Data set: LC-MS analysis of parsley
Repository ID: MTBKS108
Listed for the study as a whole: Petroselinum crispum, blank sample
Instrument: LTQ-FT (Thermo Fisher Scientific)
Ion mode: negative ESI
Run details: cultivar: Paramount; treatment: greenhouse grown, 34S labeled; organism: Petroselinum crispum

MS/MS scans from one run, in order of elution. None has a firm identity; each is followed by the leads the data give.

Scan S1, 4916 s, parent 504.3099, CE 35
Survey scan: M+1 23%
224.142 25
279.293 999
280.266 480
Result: Tentative composition C25H47NO7P-. This ion alone may not settle the call. (p = 0.84)

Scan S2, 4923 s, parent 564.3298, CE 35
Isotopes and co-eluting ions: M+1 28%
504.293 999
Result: Tentative composition C27H51NO9P-. This ion alone may not settle the call. Much of the strong signal is not assigned to this ion.

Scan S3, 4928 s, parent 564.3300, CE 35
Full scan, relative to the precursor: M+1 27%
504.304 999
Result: Tentative composition C27H51NO9P-. This ion alone may not settle the call. Much of the strong signal is not assigned to this ion.

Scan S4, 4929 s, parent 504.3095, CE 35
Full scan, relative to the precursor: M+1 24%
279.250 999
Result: The ion is C25H47NO7P-. A better scan would help confirm this.

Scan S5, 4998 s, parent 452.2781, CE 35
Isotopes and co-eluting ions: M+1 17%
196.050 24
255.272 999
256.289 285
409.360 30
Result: The ion is C21H43NO7P-. A better scan would help confirm this.

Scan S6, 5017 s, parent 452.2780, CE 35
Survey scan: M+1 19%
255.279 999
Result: The ion is C21H43NO7P-. A better scan would help confirm this.

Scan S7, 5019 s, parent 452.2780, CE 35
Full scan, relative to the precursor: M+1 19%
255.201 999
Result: Tentative composition C21H43NO7P-. A better scan would help confirm this.

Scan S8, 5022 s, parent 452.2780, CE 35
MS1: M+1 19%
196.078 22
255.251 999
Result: Tentative composition C21H43NO7P-. A better scan would help confirm this.

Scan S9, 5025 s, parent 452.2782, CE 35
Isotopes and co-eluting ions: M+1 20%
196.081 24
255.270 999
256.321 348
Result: Tentative composition C21H43NO7P-. (p = 0.83).
Peaks:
- m/z 255.270 C17H35O-

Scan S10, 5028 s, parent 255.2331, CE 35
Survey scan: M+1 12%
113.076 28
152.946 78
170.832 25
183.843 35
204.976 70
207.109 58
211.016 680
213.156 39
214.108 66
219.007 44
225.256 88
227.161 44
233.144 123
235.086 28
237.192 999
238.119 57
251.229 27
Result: Tentative composition C16H31O2-. Much of the strong signal is not assigned to this ion.

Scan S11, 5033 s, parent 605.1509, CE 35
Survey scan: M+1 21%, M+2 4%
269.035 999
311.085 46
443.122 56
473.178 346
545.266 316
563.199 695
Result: The ion is C28H29O15-. A better scan would help confirm this. Much of the strong signal is not assigned to this ion.

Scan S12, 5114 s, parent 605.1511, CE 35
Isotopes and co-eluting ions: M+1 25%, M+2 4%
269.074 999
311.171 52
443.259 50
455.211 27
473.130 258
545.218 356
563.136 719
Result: The ion is C28H29O15-. A better scan would help confirm this. Much of the strong signal is not assigned to this ion.

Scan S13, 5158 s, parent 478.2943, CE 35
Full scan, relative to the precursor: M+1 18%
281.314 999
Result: The ion is C23H45NO7P-. A better scan would help confirm this.

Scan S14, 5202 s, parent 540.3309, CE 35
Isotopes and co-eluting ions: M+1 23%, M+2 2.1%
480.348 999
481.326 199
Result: Tentative composition C25H51NO9P-. (p = 0.62)

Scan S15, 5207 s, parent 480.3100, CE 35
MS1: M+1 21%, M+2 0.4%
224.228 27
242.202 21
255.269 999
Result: Likely formula C23H48NO7P ([M-H]-, ion C23H47NO7P-). Class: Glycerophospholipids. A better scan would help confirm this. (p = 0.92).
Structure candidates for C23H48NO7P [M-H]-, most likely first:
- CCCCCCCCCCCCCCCC(=O)OCC(O)COP(=O)(O)OCCN(C)C (30%)
- none of these (70%)
Peaks:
- m/z 255.269 C17H35O-

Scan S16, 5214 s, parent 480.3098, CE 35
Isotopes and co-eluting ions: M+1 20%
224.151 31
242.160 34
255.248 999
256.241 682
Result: Tentative composition C23H47NO7P-. Much of the strong signal is not assigned to this ion.

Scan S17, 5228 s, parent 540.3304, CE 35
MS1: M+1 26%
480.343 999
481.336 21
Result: Tentative composition C25H51NO9P-. A better scan would help confirm this.

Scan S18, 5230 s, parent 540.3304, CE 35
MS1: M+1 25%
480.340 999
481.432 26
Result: Tentative composition C25H51NO9P-. A better scan would help confirm this. Much of the strong signal is not assigned to this ion.

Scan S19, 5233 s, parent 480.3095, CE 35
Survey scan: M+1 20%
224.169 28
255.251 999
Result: Tentative composition C23H47NO7P-. Much of the strong signal is not assigned to this ion.
